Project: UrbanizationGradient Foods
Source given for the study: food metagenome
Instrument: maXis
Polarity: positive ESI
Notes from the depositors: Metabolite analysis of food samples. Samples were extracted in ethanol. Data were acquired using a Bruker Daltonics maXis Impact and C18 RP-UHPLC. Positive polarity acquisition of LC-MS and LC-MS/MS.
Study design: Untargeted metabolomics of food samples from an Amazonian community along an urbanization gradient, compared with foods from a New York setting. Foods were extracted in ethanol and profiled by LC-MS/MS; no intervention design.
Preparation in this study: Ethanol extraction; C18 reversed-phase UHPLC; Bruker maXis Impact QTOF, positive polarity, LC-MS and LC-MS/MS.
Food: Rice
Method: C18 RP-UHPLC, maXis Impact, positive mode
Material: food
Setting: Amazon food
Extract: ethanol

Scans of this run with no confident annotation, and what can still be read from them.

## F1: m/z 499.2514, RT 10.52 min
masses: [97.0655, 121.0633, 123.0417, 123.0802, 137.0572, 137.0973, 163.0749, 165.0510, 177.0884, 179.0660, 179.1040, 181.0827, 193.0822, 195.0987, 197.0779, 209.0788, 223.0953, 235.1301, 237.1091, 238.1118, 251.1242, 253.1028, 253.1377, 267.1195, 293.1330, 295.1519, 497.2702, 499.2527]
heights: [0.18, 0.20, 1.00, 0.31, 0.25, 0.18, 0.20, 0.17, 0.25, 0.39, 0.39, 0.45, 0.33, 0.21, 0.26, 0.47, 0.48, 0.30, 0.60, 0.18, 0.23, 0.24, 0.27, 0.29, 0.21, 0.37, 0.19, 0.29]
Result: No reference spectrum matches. No formula scored well.

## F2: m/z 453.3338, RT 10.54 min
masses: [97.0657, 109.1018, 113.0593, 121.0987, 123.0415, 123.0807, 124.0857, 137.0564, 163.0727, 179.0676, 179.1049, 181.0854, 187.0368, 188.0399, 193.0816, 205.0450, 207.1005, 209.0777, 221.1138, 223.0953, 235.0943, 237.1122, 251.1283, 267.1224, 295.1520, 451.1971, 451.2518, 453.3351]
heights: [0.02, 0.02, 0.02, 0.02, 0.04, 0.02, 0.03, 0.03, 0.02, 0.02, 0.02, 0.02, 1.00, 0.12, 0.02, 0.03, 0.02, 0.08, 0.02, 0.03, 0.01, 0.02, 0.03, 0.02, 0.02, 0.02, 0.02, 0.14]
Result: Tentative composition C28H46NaO3+. This ion alone may not settle the call.
Fragment ions: 187.0368 C9H8NaO3+ | 453.3351 C28H46NaO3+ (precursor)

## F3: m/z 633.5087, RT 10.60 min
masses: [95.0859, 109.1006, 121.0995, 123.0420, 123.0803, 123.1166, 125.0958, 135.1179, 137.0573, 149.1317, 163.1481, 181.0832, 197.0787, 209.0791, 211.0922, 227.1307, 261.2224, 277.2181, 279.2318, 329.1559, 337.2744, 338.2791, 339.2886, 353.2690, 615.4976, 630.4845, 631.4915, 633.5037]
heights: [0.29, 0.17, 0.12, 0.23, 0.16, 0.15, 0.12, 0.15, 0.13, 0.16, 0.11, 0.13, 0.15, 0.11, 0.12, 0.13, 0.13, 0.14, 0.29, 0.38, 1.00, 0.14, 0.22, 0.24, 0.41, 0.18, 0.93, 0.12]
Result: Tentatively CCCCCC=CCC=CCCCCCCCC(=O)OCC(COO)OC(=O)CCCCCCCC=CCC=CCCCCC or a related isomer (C39H68O6, [M+H]+). Likely class: Glycerolipids.
Fragment ions: 95.0859 C7H11+ | 109.1006 C8H13+ | 123.1166 C9H15+ | 125.0958 C8H13O+ | 149.1317 C11H17+ | 163.1481 C12H19+ | 261.2224 C18H29O+ | 279.2318 C18H31O2+ | 337.2744 C21H37O3+ | 339.2886 C21H39O3+ | 353.2690 C21H37O4+ | 615.4976 C39H67O5+ (loss of H2O) | 633.5037 C39H69O6+ (precursor)

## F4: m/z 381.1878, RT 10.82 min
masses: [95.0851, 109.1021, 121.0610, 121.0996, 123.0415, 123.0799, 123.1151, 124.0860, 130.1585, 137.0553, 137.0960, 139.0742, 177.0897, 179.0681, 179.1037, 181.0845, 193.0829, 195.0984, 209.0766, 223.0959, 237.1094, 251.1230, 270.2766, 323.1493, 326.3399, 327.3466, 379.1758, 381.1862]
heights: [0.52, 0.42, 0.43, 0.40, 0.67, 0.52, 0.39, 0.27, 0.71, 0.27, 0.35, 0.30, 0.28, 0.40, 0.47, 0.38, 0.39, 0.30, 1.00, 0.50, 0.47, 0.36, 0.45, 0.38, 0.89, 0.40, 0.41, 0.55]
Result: Tentative composition C18H30NaO7+. The call may need more than this one scan.
Fragment ions: 95.0851 C7H11+ | 109.1021 C8H13+ | 137.0960 C9H13O+ | 179.0681 C8H12NaO3+ | 179.1037 C9H16NaO2+ | 181.0845 C8H14NaO3+ | 193.0829 C9H14NaO3+ (loss of C9H16O4) | 195.0984 C9H16NaO3+ (loss of C9H14O4) | 223.0959 C12H15O4+ (loss of C6H15NaO3) | 381.1862 C18H30NaO7+ (precursor)

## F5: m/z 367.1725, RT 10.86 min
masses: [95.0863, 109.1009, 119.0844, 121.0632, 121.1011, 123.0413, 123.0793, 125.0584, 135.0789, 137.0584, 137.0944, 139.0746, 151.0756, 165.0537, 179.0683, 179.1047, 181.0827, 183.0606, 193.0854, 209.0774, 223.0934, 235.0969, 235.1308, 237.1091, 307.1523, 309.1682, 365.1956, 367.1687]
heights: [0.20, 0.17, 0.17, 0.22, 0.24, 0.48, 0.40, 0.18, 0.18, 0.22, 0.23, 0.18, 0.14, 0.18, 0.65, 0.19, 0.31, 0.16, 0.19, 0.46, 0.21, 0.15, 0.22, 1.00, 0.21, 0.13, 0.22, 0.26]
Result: Tentative composition C17H28NaO7+. This scan alone may not settle the call.
Fragment ions: 95.0863 C7H11+ | 109.1009 C8H13+ | 121.0632 C6H10NaO+ | 121.1011 C9H13+ | 135.0789 C7H12NaO+ | 137.0944 C7H14NaO+ | 139.0746 C8H11O2+ | 151.0756 C9H11O2+ | 165.0537 C9H9O3+ | 179.0683 C8H12NaO3+ (loss of C9H16O4) | 179.1047 C9H16NaO2+ (loss of C8H12O5) | 181.0827 C8H14NaO3+ (loss of C9H14O4) | 193.0854 C11H13O3+ (loss of C6H15NaO4) | 223.0934 C10H16NaO4+ (loss of C7H12O3) | 235.1308 C12H20NaO3+ (loss of C5H8O4) | 307.1523 C15H24NaO5+ (loss of C2H4O2) | 309.1682 C15H26NaO5+ (loss of C2H2O2) | 367.1687 C17H28NaO7+ (precursor)

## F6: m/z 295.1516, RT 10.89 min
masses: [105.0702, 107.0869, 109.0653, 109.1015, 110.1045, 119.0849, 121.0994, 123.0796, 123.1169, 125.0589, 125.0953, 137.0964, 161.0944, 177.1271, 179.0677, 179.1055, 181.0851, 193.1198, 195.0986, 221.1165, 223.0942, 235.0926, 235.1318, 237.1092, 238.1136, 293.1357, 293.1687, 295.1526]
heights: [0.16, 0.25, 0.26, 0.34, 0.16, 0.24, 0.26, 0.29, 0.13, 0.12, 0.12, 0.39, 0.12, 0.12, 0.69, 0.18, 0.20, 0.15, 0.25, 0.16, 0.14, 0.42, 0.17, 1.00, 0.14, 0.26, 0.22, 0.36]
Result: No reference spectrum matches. No formula scored well. Low-mass fragments fit 137.0964 C9H13O+, 123.1169 C9H15+, 119.0849 C9H11+, 109.1015 C8H13+, 109.0653 C7H9O+, 105.0702 C8H9+.

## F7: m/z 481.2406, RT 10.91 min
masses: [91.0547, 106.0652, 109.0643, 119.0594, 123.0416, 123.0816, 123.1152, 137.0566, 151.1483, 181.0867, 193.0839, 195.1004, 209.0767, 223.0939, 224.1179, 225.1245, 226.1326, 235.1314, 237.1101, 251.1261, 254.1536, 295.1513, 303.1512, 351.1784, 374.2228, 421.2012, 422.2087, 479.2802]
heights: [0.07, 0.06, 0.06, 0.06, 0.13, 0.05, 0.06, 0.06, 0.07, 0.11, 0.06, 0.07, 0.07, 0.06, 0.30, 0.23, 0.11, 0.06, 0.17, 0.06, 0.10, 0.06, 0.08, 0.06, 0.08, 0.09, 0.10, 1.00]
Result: Tentative composition C23H38NaO9+.

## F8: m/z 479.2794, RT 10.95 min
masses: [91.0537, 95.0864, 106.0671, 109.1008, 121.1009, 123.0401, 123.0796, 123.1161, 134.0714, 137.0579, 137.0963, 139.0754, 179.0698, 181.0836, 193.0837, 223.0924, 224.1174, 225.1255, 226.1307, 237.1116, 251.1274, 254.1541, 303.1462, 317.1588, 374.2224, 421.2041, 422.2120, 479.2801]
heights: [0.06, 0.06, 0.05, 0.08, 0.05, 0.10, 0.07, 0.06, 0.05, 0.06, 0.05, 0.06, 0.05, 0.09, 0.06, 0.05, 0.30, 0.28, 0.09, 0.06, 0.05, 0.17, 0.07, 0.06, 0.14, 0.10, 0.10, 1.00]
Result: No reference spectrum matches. No formula scored well. Low-mass fragments fit 137.0963 C9H13O+, 134.0714 C7H8N3+, 123.1161 C9H15+, 121.1009 C9H13+, 109.1008 C8H13+, 91.0537 C7H7+. Possible markers: 91.0537 (benzyl or tropylium).

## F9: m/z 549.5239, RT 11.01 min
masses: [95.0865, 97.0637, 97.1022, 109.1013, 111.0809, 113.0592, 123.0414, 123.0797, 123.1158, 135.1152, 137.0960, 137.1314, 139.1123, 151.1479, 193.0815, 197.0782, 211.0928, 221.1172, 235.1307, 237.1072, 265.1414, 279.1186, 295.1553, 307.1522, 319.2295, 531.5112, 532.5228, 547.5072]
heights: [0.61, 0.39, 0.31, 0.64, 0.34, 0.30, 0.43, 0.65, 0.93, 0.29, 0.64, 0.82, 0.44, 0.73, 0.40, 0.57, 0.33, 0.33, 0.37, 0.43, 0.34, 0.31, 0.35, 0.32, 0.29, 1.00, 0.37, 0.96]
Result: Tentative composition C36H69O3+. This scan alone may not settle the call.

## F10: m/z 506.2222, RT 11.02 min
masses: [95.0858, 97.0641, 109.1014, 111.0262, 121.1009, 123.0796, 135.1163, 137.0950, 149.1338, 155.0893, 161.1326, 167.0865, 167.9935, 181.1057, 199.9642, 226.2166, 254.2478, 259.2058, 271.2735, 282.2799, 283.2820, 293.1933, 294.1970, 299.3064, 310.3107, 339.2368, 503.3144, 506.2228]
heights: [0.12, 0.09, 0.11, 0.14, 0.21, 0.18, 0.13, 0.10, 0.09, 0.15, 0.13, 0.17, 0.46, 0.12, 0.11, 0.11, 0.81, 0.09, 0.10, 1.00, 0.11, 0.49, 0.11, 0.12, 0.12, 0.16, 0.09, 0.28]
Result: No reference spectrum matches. No formula scored well. Low-mass fragments fit 161.1326 C12H17+, 135.1163 C10H15+, 121.1009 C9H13+, 109.1014 C8H13+, 95.0858 C7H11+.

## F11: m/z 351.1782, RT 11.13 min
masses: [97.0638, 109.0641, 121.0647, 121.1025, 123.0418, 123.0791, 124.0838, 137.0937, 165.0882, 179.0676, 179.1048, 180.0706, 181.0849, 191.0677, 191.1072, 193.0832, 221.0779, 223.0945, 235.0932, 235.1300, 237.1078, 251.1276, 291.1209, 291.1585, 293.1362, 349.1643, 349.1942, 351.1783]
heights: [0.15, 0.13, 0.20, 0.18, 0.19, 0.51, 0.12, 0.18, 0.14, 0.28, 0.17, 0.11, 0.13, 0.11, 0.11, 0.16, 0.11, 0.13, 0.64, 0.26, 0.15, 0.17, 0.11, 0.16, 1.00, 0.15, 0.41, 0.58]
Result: Tentative composition C17H28NaO6+. This scan alone may not settle the call.
Fragment ions: 97.0638 C6H9O+ | 109.0641 C7H9O+ | 121.0647 C8H9O+ | 137.0937 C7H14NaO+ | 165.0882 C8H14NaO2+ (loss of C9H14O4) | 179.0676 C8H12NaO3+ (loss of C9H16O3) | 179.1048 C9H16NaO2+ (loss of C8H12O4) | 181.0849 C10H13O3+ (loss of C7H15NaO3) | 191.0677 C9H12NaO3+ (loss of C8H16O3) | 191.1072 C12H15O2+ (loss of C5H13NaO4) | 193.0832 C9H14NaO3+ (loss of C8H14O3) | 221.0779 C10H14NaO4+ (loss of C7H14O2) | 223.0945 C10H16NaO4+ (loss of C7H12O2) | 235.0932 C11H16NaO4+ (loss of C6H12O2) | 235.1300 C12H20NaO3+ (loss of C5H8O3) | 251.1276 C14H19O4+ (loss of C3H9NaO2) | 291.1209 C14H20NaO5+ (loss of C3H8O) | 291.1585 C17H23O4+ (loss of H5NaO2) | 293.1362 C14H22NaO5+ (loss of C3H6O) | 351.1783 C17H28NaO6+ (precursor)

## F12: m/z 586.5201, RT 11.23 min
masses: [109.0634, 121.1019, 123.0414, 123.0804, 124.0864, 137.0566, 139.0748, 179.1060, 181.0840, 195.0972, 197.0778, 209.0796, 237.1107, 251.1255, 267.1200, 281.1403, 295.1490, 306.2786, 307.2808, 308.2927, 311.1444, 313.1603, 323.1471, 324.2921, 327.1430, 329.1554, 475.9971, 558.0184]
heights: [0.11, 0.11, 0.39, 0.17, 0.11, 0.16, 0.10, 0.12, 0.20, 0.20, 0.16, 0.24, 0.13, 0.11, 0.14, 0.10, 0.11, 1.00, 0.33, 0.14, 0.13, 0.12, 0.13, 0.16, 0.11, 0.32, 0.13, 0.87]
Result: Tentative composition C38H68NO3+. Some main peaks are unassigned, so the spectrum may be mixed.

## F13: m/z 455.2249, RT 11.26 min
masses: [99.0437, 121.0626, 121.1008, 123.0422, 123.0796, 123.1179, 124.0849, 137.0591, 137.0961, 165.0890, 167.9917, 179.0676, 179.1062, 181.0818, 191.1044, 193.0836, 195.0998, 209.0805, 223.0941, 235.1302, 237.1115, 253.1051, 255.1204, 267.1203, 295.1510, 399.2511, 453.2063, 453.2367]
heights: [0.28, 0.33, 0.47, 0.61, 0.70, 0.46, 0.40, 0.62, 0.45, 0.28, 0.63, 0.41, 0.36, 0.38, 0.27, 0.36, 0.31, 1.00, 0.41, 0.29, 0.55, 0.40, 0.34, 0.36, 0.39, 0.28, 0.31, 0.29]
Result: Likely formula C21H36O9 ([M+Na]+, ion C21H36NaO9+).
Fragment ions: 99.0437 C5H7O2+ | 121.0626 C6H10NaO+ | 121.1008 C9H13+ | 137.0961 C9H13O+ | 165.0890 C8H14NaO2+ | 179.0676 C8H12NaO3+ | 179.1062 C11H15O2+ | 191.1044 C10H16NaO2+ | 193.0836 C9H14NaO3+ | 195.0998 C9H16NaO3+ | 223.0941 C10H16NaO4+ | 235.1302 C12H20NaO3+ | 253.1051 C11H18NaO5+ | 255.1204 C11H20NaO5+ | 267.1203 C12H20NaO5+ (loss of C9H16O4) | 295.1510 C14H24NaO5+ (loss of C7H12O4)

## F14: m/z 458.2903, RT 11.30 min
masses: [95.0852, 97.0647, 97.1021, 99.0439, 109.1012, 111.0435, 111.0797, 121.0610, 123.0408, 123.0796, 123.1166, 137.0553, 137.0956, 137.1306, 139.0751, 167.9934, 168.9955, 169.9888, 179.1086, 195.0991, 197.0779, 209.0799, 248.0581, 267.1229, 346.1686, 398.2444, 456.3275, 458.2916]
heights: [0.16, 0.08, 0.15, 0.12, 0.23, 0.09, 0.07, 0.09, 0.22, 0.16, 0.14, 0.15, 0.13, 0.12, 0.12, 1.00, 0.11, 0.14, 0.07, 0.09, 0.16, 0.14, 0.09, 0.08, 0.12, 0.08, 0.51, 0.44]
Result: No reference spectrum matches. No formula scored well. Low-mass fragments fit 123.1166 C9H15+, 109.1012 C8H13+, 99.0439 C5H7O2+, 97.0647 C6H9O+, 95.0852 C7H11+.

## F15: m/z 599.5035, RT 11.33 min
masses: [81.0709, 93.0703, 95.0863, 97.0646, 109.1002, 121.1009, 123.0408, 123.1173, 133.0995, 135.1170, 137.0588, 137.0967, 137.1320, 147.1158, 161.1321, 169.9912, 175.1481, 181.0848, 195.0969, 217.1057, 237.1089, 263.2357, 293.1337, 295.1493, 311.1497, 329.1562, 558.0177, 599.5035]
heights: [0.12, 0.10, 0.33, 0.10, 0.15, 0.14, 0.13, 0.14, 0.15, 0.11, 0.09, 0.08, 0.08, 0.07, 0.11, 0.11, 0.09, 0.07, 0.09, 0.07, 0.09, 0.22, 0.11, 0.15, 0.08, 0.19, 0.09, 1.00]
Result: Ion formula C39H67O4+; adduct and structure open.

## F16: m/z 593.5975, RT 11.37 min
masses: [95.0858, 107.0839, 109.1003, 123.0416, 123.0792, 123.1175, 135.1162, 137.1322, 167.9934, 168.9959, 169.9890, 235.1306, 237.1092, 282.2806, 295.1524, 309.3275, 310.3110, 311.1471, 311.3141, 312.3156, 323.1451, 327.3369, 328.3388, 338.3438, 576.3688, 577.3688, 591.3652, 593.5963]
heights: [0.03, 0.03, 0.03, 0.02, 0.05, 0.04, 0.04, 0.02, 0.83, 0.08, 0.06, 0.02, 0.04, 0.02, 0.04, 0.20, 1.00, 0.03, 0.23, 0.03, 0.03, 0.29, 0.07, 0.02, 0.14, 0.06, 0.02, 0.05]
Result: Tentatively CCCCCCCCCCCCCCCCCC(=O)NCCNC(=O)CCCCCCCCCCCCCCCCC or a related isomer (C38H76N2O2, [M+H]+).
Possible structures for C38H76N2O2 [M+H]+ (probability): CCCCCCCCCCCCCCCCCC(=O)NCCNC(=O)CCCCCCCCCCCCCCCCC 0.61 | N-(2-aminoethyl)-N-octadecanoyloctadecanamide, CCCCCCCCCCCCCCCCCC(=O)N(CCN)C(=O)CCCCCCCCCCCCCCCCC 0.03 | CC(C)CCCCCCCCCCCCCCC(=O)NCCNC(=O)CCCCCCCCCCCCCCC(C)C 0.03 | none of these 0.33
Fragment ions: 309.3275 C20H41N2+ | 310.3110 C20H40NO+ | 327.3369 C20H43N2O+ | 593.5963 C38H77N2O2+ (precursor)

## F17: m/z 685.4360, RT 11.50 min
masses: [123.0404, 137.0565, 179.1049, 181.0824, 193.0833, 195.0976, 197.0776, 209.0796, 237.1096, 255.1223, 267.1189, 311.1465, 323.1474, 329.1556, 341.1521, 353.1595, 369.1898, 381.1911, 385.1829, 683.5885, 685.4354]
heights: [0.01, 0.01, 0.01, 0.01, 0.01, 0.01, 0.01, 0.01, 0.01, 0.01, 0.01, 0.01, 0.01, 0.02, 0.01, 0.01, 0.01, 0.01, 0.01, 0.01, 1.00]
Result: Tentative composition C42H63NaO4P+. This ion alone may not settle the call.

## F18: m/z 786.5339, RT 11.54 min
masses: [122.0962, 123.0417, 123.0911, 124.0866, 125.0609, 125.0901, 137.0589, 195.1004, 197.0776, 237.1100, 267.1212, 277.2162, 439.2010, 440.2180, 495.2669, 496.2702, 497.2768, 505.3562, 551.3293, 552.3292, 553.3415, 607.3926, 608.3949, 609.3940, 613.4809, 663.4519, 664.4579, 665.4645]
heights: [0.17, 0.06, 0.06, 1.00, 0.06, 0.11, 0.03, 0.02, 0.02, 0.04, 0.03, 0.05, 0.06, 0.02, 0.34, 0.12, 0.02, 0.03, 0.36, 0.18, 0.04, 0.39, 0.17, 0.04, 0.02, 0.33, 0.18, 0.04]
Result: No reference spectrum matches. No formula scored well. Low-mass fragments fit 124.0866 C6H10N3+, 122.0962 C8H12N+.

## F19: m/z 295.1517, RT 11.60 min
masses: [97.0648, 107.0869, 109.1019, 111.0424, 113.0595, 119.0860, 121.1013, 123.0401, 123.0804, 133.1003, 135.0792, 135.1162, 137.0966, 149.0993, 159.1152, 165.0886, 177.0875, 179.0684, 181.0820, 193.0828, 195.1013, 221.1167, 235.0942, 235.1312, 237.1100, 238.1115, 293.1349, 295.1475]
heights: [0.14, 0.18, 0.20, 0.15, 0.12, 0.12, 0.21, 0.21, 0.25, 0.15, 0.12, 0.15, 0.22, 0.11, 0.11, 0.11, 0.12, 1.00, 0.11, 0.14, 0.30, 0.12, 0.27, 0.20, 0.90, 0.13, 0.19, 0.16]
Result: Tentatively Puromycin aminonucleoside, CN(C)c1ncnc2c1ncn2C1OC(CO)C(N)C1O (C12H18N6O3, [M+H]+). The call may need more than this one scan.
Possible structures for C12H18N6O3 [M+H]+ (probability): Puromycin aminonucleoside, CN(C)c1ncnc2c1ncn2C1OC(CO)C(N)C1O 0.55 | CN(C)c1ncnc2c1ncn2C1OC(CO)C(O)C1N 0.04 | none of these 0.41
Fragment ions: 97.0648 C6H9O+ (loss of C6H10N6O2) | 109.1019 C8H13+ (loss of C4H6N6O3) | 111.0424 C4H5N3O+• | 113.0595 C6H9O2+ (loss of C6H10N6O) | 135.0792 C7H9N3+• | 165.0886 C6H9N6+ (loss of C6H10O3) | 177.0875 C7H9N6+ (loss of C5H10O3) | 179.0684 C6H7N6O+ (loss of C6H12O2) | 193.0828 C7H9N6O+ (loss of C5H10O2) | 221.1167 C11H15N3O2+• | 235.0942 C9H11N6O2+ (loss of C3H8O)
